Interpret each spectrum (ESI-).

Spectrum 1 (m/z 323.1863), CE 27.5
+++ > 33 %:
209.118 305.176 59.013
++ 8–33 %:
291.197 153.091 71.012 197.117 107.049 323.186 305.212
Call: Losses from the precursor: H2O to 305.176.

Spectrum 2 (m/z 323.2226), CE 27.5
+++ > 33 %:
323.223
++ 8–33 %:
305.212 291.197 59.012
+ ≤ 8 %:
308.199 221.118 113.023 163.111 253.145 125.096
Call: Losses from the precursor: H2O to 305.212, CH4O to 291.197.

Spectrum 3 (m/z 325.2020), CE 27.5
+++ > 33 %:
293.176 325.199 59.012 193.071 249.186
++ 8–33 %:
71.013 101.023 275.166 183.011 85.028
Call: Losses from the precursor: CH4O to 293.176.

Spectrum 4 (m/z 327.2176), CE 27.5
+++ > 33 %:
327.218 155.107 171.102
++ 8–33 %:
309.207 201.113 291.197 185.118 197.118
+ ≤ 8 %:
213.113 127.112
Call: Losses from the precursor: H2O to 309.207, 2 H2O to 291.197.

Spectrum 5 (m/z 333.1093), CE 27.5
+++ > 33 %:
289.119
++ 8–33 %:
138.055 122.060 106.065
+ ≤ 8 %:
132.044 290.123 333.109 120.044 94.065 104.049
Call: Losses from the precursor: CO2 to 289.119. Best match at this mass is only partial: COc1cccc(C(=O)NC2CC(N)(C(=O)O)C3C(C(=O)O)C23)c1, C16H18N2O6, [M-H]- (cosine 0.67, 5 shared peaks).

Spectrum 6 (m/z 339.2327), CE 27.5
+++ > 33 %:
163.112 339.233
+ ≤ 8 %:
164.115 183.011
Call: Tentatively 2,2`-Methylenebis(6-tert-butyl-p-cresol), Cc1cc(Cc2cc(C)cc(C(C)(C)C)c2O)c(O)c(C(C)(C)C)c1 (C23H32O2, [M-H]-).

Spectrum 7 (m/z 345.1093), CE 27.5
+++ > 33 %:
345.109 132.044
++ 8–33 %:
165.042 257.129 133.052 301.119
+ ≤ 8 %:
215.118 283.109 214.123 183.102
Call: Losses from the precursor: CO2 to 301.119. Fragments with one fitting formula: 165.042 C6H5N4O2-, 133.052 C6H5N4-.

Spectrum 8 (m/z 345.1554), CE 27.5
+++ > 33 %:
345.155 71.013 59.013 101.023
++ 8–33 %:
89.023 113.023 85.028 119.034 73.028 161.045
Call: Ion formula probably C16H25O8-. This spectrum alone may not be enough to confirm it.

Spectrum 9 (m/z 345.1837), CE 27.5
+++ > 33 %:
309.207 [C18H29O4-]
++ 8–33 %:
69.955 291.197 [C18H27O3-] 69.951 59.013
+ ≤ 8 %:
61.987 57.075 329.740
Call: C18H30ClO4-; most likely C18H30O4 as [M+Cl]-. No structure assigned. Likely class: Fatty Acyls.

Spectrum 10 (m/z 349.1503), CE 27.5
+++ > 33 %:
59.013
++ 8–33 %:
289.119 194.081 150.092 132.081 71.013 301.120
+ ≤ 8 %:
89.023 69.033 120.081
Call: Ion formula probably C15H25O9-. This spectrum alone may not be enough to confirm it.

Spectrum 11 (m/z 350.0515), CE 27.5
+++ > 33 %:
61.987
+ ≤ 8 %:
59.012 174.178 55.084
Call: Likely inorganic or metal-containing ion.

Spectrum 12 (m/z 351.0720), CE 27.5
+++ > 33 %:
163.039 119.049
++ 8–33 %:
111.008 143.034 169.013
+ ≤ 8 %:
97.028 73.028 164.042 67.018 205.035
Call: C16H15O9-; most likely C16H16O9 as [M-H]-. No structure assigned.

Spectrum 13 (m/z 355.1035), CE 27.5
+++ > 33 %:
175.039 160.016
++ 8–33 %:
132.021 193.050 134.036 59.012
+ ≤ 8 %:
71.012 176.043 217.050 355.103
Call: Ion formula probably C16H19O9-. This spectrum alone may not be enough to confirm it.

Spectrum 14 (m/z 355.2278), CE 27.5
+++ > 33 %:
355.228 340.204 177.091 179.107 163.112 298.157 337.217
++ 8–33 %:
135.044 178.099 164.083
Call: Losses from the precursor: H2O to 337.217.

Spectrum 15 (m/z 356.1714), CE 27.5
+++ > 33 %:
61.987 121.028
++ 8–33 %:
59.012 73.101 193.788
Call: Ion formula probably C17H26NO7-.

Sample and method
Study organism: Opuntia dillenii
Mass spectrometer: Q Exactive
Study: Reference metabolome of Opuntia dillenii, several tissues, redundant spectra removed
